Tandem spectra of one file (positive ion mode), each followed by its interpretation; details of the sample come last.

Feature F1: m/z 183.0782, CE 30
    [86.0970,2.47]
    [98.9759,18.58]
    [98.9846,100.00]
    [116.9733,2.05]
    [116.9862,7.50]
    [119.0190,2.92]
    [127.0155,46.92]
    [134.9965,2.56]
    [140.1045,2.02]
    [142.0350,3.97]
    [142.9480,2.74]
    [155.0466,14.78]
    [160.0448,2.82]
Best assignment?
Mass differences fit C2H4 to 155.0466, C4H8 to 127.0155. No formula scored well. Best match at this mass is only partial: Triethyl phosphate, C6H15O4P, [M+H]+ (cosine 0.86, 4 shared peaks). It comes off at 1.6 min.

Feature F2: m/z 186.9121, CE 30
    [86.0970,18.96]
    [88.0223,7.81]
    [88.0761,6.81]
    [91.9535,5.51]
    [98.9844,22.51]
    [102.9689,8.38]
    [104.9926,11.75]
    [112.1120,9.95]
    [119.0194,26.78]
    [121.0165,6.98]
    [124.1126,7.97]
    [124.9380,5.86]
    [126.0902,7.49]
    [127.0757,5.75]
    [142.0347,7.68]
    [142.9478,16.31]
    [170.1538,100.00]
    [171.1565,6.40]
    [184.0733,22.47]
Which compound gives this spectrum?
No formula scored well. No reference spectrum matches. The spectrum may be mixed. It comes off at 1.7 min.

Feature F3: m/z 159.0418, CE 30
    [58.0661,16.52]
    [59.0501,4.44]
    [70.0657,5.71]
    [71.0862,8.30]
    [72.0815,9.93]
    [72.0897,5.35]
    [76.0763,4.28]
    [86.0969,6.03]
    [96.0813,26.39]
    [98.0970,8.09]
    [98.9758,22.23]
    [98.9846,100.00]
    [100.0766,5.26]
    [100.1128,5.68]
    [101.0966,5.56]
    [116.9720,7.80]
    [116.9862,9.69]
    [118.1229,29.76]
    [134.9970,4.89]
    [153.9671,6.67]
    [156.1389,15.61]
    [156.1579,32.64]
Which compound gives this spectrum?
No formula scored well. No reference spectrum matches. The spectrum may be mixed. It comes off at 1.6 min.

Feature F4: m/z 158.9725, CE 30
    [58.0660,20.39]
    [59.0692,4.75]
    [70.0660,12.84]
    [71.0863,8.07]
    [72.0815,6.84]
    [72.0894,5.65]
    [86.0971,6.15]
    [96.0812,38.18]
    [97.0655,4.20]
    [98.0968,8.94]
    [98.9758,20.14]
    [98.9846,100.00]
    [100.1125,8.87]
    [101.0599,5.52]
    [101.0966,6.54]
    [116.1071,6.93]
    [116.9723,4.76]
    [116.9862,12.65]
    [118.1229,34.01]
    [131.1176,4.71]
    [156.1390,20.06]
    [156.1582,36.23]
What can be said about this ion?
No formula scored well. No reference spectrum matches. The spectrum may be mixed. It comes off at 1.7 min.

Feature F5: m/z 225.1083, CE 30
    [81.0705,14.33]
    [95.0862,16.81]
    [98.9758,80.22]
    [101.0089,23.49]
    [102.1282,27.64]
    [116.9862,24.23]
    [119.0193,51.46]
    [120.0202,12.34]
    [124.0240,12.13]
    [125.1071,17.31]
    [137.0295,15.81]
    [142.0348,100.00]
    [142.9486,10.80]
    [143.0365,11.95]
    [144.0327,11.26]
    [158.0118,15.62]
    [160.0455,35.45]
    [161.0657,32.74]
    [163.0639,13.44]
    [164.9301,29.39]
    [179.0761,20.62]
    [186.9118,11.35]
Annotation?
No formula scored well. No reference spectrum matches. The spectrum may be mixed. It comes off at 1.8 min.

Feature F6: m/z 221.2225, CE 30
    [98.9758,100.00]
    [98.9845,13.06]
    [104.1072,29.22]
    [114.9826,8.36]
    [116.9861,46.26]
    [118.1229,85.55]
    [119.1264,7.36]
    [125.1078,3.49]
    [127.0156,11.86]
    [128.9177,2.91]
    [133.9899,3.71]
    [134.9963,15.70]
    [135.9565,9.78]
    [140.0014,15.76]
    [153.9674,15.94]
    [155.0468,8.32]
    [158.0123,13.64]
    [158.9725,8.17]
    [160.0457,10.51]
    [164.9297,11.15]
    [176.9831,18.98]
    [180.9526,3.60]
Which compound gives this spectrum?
Low-mass fragments fit 118.1229 C6H16NO+, 104.1072 C5H14NO+. No formula scored well. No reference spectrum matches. It comes off at 1.7 min.

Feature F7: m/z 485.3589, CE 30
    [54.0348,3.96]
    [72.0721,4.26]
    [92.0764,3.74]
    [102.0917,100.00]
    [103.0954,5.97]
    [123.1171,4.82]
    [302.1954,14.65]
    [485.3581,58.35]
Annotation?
Likely CC1(C)CC(OC(=O)CCC(=O)OC2CC(C)(C)N(CCO)C(C)(C)C2)CC(C)(C)N1CCO (C26H48N2O6, [M+H]+). Likely class: Piperidines. It comes off at 1.9 min.
Peak assignments: 102.0917 C5H12NO+; 123.1171 C9H15+; 485.3581 precursor
Candidates for C26H48N2O6 [M+H]+, with the chance of each: CC1(C)CC(OC(=O)CCC(=O)OC2CC(C)(C)N(CCO)C(C)(C)C2)CC(C)(C)N1CCO, p=71%; CCON1C(C)(C)CC(OC(=O)CCC(=O)OC2CC(C)(C)N(OCC)C(C)(C)C2)CC1(C)C, p=4%; other, p=25%

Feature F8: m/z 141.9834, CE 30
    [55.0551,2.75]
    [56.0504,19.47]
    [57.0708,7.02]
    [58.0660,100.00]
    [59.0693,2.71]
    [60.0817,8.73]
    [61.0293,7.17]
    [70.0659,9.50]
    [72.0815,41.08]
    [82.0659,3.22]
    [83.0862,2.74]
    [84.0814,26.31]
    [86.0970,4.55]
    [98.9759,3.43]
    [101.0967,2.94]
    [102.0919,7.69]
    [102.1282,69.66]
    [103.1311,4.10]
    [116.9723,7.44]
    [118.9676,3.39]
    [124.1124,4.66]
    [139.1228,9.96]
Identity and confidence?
No formula scored well. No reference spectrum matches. The spectrum may be mixed. It comes off at 1.8 min.

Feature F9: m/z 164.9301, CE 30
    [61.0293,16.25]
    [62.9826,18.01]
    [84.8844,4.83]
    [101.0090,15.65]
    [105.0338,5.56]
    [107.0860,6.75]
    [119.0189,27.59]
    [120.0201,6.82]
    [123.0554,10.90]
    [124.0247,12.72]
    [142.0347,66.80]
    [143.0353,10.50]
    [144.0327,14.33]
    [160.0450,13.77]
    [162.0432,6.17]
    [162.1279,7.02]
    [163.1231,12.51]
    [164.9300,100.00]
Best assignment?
No formula scored well. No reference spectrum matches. It comes off at 1.7 min.

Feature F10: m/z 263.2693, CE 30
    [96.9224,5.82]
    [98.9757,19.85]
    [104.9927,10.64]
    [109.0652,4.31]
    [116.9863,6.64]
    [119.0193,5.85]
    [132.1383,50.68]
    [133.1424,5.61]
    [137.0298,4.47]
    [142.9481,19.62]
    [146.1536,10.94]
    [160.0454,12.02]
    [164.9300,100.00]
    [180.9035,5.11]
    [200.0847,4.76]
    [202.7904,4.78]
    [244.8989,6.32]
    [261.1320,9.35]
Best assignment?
Tentative composition C14H35N2O2+. Some main peaks are unassigned, so the spectrum may be mixed. The spectrum may be mixed. It comes off at 1.7 min.

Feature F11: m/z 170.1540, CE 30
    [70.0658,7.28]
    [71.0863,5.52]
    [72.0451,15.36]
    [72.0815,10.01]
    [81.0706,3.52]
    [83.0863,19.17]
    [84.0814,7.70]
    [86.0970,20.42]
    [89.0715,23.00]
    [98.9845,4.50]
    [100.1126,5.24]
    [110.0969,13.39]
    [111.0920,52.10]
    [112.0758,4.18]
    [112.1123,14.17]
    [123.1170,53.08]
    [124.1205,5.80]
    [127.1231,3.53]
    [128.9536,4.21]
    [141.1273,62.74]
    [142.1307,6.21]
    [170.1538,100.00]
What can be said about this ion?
Ion C10H20NO+, likely [M+H]+ of C10H19NO; structure open. It comes off at 1.6 min.
Peak assignments: 70.0658 C4H8N+; 71.0863 C5H11+ (C5H9NO lost); 72.0451 C3H6NO+ (C7H14 lost); 72.0815 C4H10N+ (C6H10O lost); 81.0706 C6H9+ (C4H11NO lost); 83.0863 C6H11+ (C4H9NO lost); 84.0814 C5H10N+ (C5H10O lost); 86.0970 C5H12N+ (C5H8O lost); 100.1126 C6H14N+ (C4H6O lost); 110.0969 C7H12N+ (C3H8O lost); 112.0758 C6H10NO+ (C4H10 lost); 112.1123 C7H14N+ (C3H6O lost); 123.1170 C9H15+ (CH5NO lost); 141.1273 C9H17O+ (CH3N lost); 170.1538 precursor

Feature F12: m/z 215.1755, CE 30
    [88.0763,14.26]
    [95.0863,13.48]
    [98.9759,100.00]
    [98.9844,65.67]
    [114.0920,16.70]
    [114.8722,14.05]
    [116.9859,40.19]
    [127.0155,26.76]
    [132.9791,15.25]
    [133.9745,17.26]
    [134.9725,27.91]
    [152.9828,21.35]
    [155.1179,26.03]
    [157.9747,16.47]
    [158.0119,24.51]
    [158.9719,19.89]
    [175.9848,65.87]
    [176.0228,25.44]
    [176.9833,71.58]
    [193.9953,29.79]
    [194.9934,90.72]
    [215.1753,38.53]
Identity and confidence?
Tentative composition C11H23N2O2+. This spectrum alone may not be enough to confirm it. Some main peaks are unassigned, so the spectrum may be mixed. It comes off at 1.7 min.

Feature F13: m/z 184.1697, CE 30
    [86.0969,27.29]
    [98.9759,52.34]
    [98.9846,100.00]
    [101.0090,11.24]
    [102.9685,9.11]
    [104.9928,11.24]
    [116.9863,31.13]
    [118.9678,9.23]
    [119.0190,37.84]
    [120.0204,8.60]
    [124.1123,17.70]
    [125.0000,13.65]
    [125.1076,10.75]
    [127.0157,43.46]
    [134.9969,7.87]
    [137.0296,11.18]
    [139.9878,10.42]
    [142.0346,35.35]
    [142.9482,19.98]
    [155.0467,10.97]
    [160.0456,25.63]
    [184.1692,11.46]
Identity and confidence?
Low-mass fragments fit 125.1076 C7H13N2+, 124.1123 C8H14N+, 86.0969 C5H12N+. No formula scored well. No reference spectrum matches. The spectrum may be mixed. It comes off at 1.8 min.

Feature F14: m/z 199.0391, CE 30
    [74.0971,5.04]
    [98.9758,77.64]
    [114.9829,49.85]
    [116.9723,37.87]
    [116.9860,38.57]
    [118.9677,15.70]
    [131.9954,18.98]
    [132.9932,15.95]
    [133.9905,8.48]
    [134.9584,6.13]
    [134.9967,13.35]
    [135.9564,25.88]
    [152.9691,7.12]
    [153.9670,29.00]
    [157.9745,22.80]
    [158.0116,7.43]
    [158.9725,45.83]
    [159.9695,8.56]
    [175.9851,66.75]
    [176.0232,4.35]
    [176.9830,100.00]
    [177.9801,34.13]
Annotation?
Reads as inorganic or metal-containing ion. The spectrum may be mixed. It comes off at 1.8 min.

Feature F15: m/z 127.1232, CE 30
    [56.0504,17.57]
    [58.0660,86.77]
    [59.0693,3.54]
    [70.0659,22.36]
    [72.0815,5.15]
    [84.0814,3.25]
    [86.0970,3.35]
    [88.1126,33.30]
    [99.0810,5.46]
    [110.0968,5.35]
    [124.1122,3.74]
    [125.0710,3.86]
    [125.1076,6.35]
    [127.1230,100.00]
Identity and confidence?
Ion C7H15N2+, likely [M+H]+ of C7H14N2; structure open. It comes off at 1.8 min.
Peak assignments: 56.0504 C3H6N+ (C4H9N lost); 58.0660 C3H8N+ (C4H7N lost); 70.0659 C4H8N+ (C3H7N lost); 72.0815 C4H10N+ (C3H5N lost); 88.1126 C5H14N+ (C2HN lost); 110.0968 C7H12N+ (NH3 lost); 127.1230 precursor

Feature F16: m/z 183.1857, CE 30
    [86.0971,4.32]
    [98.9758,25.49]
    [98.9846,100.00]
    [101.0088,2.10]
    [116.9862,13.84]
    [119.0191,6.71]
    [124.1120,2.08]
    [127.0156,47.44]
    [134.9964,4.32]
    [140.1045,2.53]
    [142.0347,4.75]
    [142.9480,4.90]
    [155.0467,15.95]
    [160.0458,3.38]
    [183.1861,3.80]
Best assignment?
Tentative composition C11H23N2+. This spectrum alone may not be enough to confirm it. Some main peaks are unassigned, so the spectrum may be mixed. The spectrum may be mixed. It comes off at 1.7 min.

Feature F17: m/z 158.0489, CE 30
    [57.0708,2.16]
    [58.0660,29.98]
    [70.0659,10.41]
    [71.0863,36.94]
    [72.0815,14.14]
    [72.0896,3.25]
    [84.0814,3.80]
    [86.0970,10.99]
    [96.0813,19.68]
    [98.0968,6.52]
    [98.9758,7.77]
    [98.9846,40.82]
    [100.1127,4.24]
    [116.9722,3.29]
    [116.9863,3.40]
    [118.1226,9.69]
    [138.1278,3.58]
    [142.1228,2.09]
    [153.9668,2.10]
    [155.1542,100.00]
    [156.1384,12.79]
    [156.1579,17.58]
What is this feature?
No formula scored well. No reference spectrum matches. The spectrum may be mixed. It comes off at 1.7 min.

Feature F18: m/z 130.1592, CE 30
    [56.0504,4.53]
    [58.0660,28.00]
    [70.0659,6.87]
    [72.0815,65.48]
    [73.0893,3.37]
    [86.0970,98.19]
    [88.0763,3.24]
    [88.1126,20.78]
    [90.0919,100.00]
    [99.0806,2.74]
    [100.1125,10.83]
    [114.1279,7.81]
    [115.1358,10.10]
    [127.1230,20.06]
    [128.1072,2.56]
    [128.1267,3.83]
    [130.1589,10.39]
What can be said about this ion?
The ion is C8H20N+. Likely class: Organonitrogen compounds. It comes off at 1.8 min.
Peak assignments: 58.0660 C3H8N+ (C5H12 lost); 72.0815 C4H10N+ (C4H10 lost); 86.0970 C5H12N+ (C3H8 lost); 88.1126 C5H14N+ (C3H6 lost); 100.1125 C6H14N+ (C2H6 lost); 114.1279 C7H16N+ (CH4 lost); 130.1589 precursor
Candidates for C8H20N [M]+, with the chance of each: diethyl-methyl-propylazanium, CCC[N+](C)(CC)CC, p=6%; Tetraethylammonium, CC[N+](CC)(CC)CC, p=4%; other, p=90%

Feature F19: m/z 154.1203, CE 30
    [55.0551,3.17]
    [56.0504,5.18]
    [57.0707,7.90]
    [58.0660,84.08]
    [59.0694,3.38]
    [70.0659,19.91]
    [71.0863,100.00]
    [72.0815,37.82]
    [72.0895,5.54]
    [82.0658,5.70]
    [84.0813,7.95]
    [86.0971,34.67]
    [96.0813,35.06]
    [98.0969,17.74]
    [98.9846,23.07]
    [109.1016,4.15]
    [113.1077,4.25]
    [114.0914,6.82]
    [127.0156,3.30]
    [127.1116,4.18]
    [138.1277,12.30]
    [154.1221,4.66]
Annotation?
Ion C7H17NNaO+, likely [M+Na]+ of C7H17NO; structure open. Likely class: Organonitrogen compounds. Another ion of the same compound would help confirm this. The spectrum may be mixed. It comes off at 1.7 min.
Peak assignments: 56.0504 C3H6N+ (C4H11NaO lost); 57.0707 C4H9+ (C3H8NNaO lost); 58.0660 C3H8N+ (C4H9NaO lost); 70.0659 C4H8N+ (C3H9NaO lost); 71.0863 C5H11+ (C2H6NNaO lost); 72.0815 C4H10N+ (C3H7NaO lost); 84.0813 C5H10N+ (C2H7NaO lost); 86.0971 C5H12N+ (C2H5NaO lost); 98.0969 C6H12N+ (CH5NaO lost); 154.1221 precursor

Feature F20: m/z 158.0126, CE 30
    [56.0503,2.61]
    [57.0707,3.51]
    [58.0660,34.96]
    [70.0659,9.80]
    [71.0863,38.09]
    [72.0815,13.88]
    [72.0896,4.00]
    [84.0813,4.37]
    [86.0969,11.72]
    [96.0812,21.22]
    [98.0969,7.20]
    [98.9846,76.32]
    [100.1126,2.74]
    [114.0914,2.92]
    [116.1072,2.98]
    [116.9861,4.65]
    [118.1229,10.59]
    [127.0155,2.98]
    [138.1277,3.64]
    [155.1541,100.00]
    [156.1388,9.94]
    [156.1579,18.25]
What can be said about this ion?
No formula scored well. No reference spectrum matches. The spectrum may be mixed. It comes off at 1.6 min.

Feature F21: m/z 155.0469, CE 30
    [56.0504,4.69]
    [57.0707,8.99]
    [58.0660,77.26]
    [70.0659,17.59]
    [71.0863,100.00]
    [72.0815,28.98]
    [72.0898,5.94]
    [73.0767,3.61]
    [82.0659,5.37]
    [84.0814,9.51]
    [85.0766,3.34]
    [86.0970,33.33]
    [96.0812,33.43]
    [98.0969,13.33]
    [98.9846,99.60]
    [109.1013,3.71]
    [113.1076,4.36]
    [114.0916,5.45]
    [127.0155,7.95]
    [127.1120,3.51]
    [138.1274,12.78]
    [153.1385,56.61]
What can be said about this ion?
Mass differences fit C4H8 to 98.9846. No formula scored well. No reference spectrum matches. The spectrum may be mixed. It comes off at 1.6 min.

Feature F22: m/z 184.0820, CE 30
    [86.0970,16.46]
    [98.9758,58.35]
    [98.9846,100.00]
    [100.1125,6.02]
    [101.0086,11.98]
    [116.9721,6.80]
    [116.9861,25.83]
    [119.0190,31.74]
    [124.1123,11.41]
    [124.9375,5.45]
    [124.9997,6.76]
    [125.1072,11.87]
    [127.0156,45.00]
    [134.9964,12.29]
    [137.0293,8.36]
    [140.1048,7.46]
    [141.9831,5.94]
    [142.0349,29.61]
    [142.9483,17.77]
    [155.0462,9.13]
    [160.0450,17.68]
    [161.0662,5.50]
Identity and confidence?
No formula scored well. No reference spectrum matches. The spectrum may be mixed. It comes off at 1.8 min.

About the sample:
Species: Homo sapiens
MS platform: Thermo Q Exactive Orbitrap
Study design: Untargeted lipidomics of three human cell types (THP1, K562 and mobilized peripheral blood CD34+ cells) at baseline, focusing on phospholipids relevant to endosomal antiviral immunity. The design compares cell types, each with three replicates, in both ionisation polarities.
Run details: material: cultured cells; strain: K562; genotype: IFITM3 overexpression; chromatography: Reversed phase; ACQUITY UPLC HSS T3 (150 x 2.1mm,1.8um); group: K562 Oe-IFITM3
Project: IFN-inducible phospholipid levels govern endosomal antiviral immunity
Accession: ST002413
